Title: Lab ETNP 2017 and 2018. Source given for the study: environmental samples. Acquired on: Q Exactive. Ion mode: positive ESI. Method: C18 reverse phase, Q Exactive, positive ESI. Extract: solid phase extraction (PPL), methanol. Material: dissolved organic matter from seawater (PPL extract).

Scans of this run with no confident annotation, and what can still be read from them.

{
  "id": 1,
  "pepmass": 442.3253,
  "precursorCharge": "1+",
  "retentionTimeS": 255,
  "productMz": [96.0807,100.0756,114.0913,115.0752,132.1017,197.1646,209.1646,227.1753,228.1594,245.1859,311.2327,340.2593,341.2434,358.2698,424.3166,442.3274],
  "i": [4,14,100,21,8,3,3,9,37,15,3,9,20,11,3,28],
  "assignment": ["C6H10N+","C5H10NO+","C6H12NO+","C6H11O2+","C6H14NO2+","","","C12H23N2O2+","C12H22NO3+","C12H25N2O3+","","C18H34N3O3+","C18H33N2O4+","C18H36N3O4+ (loss of C5H8O)","","C23H44N3O5+ (precursor)"]
}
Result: C23H44N3O5+; most likely C23H43N3O5 as [M+H]+. No structure assigned. (p = 0.82)

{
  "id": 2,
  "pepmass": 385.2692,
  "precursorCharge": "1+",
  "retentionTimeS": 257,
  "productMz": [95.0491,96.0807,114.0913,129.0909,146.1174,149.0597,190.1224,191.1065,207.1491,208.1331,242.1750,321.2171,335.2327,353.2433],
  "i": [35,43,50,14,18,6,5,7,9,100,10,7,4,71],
  "assignment": ["C6H7O+","C6H10N+","C6H12NO+","C7H13O2+","C7H16NO2+","C9H9O2+","C12H16NO+","C12H15O2+","C12H19N2O+","C12H18NO2+","C13H24NO3+","C18H29N2O3+ (loss of C2H8O2)","C19H31N2O3+ (loss of CH6O2)","C19H33N2O4+ (loss of CH4O)"]
}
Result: C20H37N2O5+; most likely C20H36N2O5 as [M+H]+. No structure assigned. (p = 0.89)

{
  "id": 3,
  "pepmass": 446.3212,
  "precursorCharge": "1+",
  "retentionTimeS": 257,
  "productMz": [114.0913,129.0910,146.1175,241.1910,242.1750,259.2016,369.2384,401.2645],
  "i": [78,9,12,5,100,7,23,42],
  "assignment": ["C6H12NO+","C7H13O2+","C7H16NO2+","C13H25N2O2+","C13H24NO3+","C13H27N2O3+","C19H33N2O5+ (loss of C3H11NO)","C20H37N2O6+ (loss of C2H7N)"]
}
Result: Ion formula probably C22H44N3O6+. (p = 0.69)

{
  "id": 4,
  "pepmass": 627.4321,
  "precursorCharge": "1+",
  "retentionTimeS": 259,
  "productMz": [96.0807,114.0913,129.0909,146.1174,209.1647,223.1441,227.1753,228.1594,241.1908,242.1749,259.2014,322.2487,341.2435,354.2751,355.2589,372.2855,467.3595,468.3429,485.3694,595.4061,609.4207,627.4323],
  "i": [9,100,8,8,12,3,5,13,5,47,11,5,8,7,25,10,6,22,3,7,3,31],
  "assignment": ["C6H10N+","C6H12NO+","C7H13O2+","C7H16NO2+","C12H21N2O+","","C12H23N2O2+","C12H22NO3+","C13H25N2O2+","C13H24NO3+","C13H27N2O3+","C18H32N3O2+","C18H33N2O4+","C19H36N3O3+","C19H35N2O4+","C19H38N3O4+","","C25H46N3O5+","","C31H55N4O7+ (loss of CH4O)","","C32H59N4O8+ (precursor)"]
}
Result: Tentatively COC(=O)CCCCCNC(=O)CCCCCNC(=O)CCCCCNC(=O)CCCCCNC(=O)CCCCC(=O)OC (C32H58N4O8, [M+H]+). (p = 0.56).
Structure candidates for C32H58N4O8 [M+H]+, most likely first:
COC(=O)CCCCCNC(=O)CCCCCNC(=O)CCCCCNC(=O)CCCCCNC(=O)CCCCC(=O)OC, p=0.56
not listed, p=0.44

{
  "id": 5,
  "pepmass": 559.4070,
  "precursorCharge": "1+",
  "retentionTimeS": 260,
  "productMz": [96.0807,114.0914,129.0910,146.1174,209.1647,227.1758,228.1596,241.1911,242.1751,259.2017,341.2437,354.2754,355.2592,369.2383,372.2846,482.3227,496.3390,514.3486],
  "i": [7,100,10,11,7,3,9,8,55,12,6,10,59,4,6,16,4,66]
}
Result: Neutral losses: C2H7N to 514.3486. Fragments with one fitting formula: 146.1174 C7H16NO2+, 129.0910 C7H13O2+, 114.0914 C6H12NO+, 96.0807 C6H10N+. Ranked ion formulas (unconfirmed): C28H55N4O7+ 0.24. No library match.

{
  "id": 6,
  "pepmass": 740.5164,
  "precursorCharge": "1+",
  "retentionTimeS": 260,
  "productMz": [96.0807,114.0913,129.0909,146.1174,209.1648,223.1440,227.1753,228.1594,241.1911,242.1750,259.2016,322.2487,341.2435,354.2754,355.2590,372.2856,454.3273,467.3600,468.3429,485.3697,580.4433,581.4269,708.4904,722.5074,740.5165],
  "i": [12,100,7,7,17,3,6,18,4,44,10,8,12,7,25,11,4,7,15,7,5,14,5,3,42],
  "assignment": ["C6H10N+","C6H12NO+","C7H13O2+","C7H16NO2+","C12H21N2O+","","C12H23N2O2+","C12H22NO3+","","C13H24NO3+","C13H27N2O3+","C18H32N3O2+","C18H33N2O4+","C19H36N3O3+","C19H35N2O4+","C19H38N3O4+","","","C25H46N3O5+","C25H49N4O5+","","C31H57N4O6+","C37H66N5O8+ (loss of CH4O)","","C38H70N5O9+ (precursor)"]
}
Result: [M+H]+ of C38H69N5O9; a weak lead is COC(=O)CCCCCNC(=O)CCCCCNC(=O)CCCCCNC(=O)CCCCCNC(=O)CCCCCNC(=O)CCCCC(=O)OC or something close to it. (p = 0.52).
Structure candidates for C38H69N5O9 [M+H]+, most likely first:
COC(=O)CCCCCNC(=O)CCCCCNC(=O)CCCCCNC(=O)CCCCCNC(=O)CCCCCNC(=O)CCCCC(=O)OC, p=0.41
not listed, p=0.59

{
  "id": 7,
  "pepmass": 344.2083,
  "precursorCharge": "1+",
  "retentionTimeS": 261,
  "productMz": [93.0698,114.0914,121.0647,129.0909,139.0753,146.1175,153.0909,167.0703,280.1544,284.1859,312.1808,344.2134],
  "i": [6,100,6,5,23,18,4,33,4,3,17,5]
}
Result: Fragments with one fitting formula: 146.1175 C7H16NO2+, 121.0647 C8H9O+, 114.0914 C6H12NO+, 93.0698 C7H9+. Ranked ion formulas (unconfirmed): C17H30NO6+ 0.37. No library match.

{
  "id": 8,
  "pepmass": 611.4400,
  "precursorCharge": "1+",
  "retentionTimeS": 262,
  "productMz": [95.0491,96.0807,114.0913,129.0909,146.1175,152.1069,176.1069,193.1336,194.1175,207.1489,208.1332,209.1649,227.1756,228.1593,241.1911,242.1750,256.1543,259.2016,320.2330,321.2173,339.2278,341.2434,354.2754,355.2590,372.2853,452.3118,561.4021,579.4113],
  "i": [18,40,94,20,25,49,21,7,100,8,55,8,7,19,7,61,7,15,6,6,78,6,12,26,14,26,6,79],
  "assignment": ["C6H7O+","C6H10N+","C6H12NO+","C7H13O2+","C7H16NO2+","C9H14NO+","C11H14NO+","C11H17N2O+","C11H16NO2+","C12H19N2O+","C12H18NO2+","C12H21N2O+","C12H23N2O2+","C12H22NO3+","C13H25N2O2+","C13H24NO3+","C13H22NO4+","C13H27N2O3+","C18H30N3O2+","C18H29N2O3+","C18H31N2O4+","C18H33N2O4+","C19H36N3O3+","C19H35N2O4+","C19H38N3O4+","C24H42N3O5+","C31H53N4O5+ (loss of CH6O2)","C31H55N4O6+ (loss of CH4O)"]
}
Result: Ion formula probably C32H59N4O7+. (p = 0.56)

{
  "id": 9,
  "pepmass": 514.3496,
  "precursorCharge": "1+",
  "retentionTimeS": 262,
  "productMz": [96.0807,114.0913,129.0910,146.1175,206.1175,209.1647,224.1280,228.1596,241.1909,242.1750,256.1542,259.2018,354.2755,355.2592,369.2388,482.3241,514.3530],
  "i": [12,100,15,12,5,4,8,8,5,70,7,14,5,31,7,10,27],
  "assignment": ["C6H10N+","C6H12NO+","C7H13O2+ (*CCCCCC(=O)OC)","C7H16NO2+ (*NCCCCCC(=O)OC)","C12H16NO2+","C12H21N2O+","C12H18NO3+","C12H22NO3+","C13H25N2O2+","C13H24NO3+ (*CCCCCC(=O)NCCCCCC(=O)OC)","C13H22NO4+ (*C(=O)CCCCCNC(=O)CCCCC(=O)OC)","C13H27N2O3+ (*NCCCCCC(=O)NCCCCCC(=O)OC)","C19H36N3O3+","C19H35N2O4+ (*CCCCCC(=O)NCCCCCC(=O)NCCCCCC(=O)OC)","C19H33N2O5+ (*C(=O)CCCCCNC(=O)CCCCCNC(=O)CCCCC(=O)OC)","C25H44N3O6+ (loss of CH4O)","C26H48N3O7+ (precursor)"]
}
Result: [M+H]+ of C26H47N3O7, probably COC(=O)CCCCCNC(=O)CCCCCNC(=O)CCCCCNC(=O)CCCCC(=O)OC. (p = 0.73).
Structure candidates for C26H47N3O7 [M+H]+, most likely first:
COC(=O)CCCCCNC(=O)CCCCCNC(=O)CCCCCNC(=O)CCCCC(=O)OC, p=0.73
not listed, p=0.27

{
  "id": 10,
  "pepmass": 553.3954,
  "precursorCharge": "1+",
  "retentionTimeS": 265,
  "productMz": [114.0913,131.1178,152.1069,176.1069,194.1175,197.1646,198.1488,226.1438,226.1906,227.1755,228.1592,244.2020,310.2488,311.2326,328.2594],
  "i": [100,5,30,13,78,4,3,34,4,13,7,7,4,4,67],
  "assignment": ["C6H12NO+","C6H15N2O+","C9H14NO+","C11H14NO+","C11H16NO2+","","","C12H20NO3+","","C12H23N2O2+","C12H22NO3+","C12H26N3O2+","C17H32N3O2+","C17H31N2O3+","C17H34N3O3+"]
}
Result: Ion formula probably C29H53N4O6+. (p = 0.54)

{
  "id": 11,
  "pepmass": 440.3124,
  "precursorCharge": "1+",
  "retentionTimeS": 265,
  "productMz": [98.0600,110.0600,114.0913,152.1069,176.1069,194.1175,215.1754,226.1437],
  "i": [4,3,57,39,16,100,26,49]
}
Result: Ranked ion formulas (unconfirmed): C23H42N3O5+ 0.79. Top candidate: [M+H]+ of C23H41N3O5. If C23H42N3O5+: assigned ions: 226.1437 C12H20NO3+, 215.1754 C11H23N2O2+, 194.1175 C11H16NO2+, 176.1069 C11H14NO+, 152.1069 C9H14NO+, 114.0913 C6H12NO+, 98.0600 C5H8NO+. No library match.

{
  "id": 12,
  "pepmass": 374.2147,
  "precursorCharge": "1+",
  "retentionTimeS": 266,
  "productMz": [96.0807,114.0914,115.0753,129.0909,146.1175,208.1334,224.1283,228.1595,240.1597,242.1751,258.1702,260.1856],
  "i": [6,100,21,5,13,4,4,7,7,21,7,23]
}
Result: Fragments with one fitting formula: 146.1175 C7H16NO2+, 115.0753 C6H11O2+, 114.0914 C6H12NO+, 96.0807 C6H10N+. No formula scored well. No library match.

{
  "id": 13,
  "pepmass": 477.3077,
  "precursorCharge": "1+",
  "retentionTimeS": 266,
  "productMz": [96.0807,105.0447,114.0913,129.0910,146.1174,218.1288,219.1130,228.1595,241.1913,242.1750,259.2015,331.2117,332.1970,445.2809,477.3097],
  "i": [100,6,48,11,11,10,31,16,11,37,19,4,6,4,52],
  "assignment": ["C6H10N+","C6H5N2+","C6H12NO+","C7H13O2+","C7H16NO2+","C12H16N3O+","C12H15N2O2+","C12H22NO3+","C13H25N2O2+","C13H24NO3+","C13H27N2O3+","C18H27N4O2+","C18H26N3O3+","","C25H41N4O5+ (precursor)"]
}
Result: Ion formula probably C25H41N4O5+. (p = 0.61)

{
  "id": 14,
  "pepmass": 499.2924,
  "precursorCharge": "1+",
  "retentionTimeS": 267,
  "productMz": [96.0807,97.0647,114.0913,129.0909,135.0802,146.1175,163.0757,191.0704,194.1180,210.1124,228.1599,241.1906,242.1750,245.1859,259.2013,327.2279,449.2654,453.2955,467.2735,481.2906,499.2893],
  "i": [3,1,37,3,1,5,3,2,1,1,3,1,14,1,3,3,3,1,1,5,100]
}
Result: Fragments with one fitting formula: 146.1175 C7H16NO2+, 114.0913 C6H12NO+, 96.0807 C6H10N+. No formula scored well. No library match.

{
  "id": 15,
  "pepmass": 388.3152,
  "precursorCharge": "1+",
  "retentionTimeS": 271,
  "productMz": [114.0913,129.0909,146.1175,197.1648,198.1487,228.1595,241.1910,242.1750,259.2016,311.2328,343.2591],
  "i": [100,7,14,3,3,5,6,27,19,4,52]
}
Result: Fragments with one fitting formula: 146.1175 C7H16NO2+, 129.0909 C7H13O2+, 114.0913 C6H12NO+. No formula scored well. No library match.

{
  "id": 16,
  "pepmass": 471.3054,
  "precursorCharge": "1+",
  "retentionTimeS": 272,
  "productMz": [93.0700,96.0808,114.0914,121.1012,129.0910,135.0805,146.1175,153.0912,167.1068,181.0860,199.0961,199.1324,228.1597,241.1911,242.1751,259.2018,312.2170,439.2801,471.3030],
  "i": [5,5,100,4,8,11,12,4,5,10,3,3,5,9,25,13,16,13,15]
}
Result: Neutral losses: CH4O to 439.2801. Ranked ion formulas (unconfirmed): C24H43N2O7+ 0.51. Top candidate: [M+H]+ of C24H42N2O7. If C24H43N2O7+: fragment formulas: 439.2801 C23H39N2O6+, 312.2170 C17H30NO4+, 259.2018 C13H27N2O3+, 242.1751 C13H24NO3+, 241.1911 C13H25N2O2+, 228.1597 C12H22NO3+, 181.0860 C10H13O3+, 167.1068 C10H15O2+, 153.0912 C9H13O2+, 146.1175 C7H16NO2+, 135.0805 C9H11O+, 129.0910 C7H13O2+, 121.1012 C9H13+, 114.0914 C6H12NO+, 96.0808 C6H10N+, 93.0700 C7H9+. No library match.

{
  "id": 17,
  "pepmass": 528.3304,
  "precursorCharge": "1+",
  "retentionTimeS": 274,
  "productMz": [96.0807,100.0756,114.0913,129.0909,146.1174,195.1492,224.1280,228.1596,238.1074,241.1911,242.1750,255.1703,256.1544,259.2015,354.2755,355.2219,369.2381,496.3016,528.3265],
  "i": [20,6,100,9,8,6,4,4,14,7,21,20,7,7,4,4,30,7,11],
  "assignment": ["C6H10N+","C5H10NO+","C6H12NO+","C7H13O2+","C7H16NO2+","C11H19N2O+","","C12H22NO3+","C12H16NO4+","C13H25N2O2+","C13H24NO3+","C13H23N2O3+","C13H22NO4+","C13H27N2O3+","","","C19H33N2O5+","C25H42N3O7+ (loss of CH4O)","C26H46N3O8+ (precursor)"]
}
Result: Ion formula probably C26H46N3O8+. (p = 0.53)

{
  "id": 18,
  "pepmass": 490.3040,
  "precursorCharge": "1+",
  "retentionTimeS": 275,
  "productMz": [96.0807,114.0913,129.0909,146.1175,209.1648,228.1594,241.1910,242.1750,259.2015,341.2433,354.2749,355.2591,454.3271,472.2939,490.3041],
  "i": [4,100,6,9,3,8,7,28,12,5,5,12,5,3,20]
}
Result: Fragments with one fitting formula: 146.1175 C7H16NO2+, 129.0909 C7H13O2+, 114.0913 C6H12NO+. No formula scored well. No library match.

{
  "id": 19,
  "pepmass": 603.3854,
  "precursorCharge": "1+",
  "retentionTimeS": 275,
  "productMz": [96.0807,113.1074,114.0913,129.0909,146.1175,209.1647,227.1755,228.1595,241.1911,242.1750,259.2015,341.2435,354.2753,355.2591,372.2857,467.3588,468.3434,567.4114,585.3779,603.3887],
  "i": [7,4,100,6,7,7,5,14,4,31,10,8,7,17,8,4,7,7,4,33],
  "assignment": ["C6H10N+","","C6H12NO+","C7H13O2+","C7H16NO2+","C12H21N2O+","C12H23N2O2+","C12H22NO3+","C13H25N2O2+","C13H24NO3+","C13H27N2O3+","C18H33N2O4+","","C19H35N2O4+","","C24H51O8+","","","","C30H55N2O10+ (precursor)"]
}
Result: C30H55N2O10+; most likely C15H27NO5 as [2M+H]+. No structure assigned. Another ion of the same compound would help confirm this. (p = 0.84)
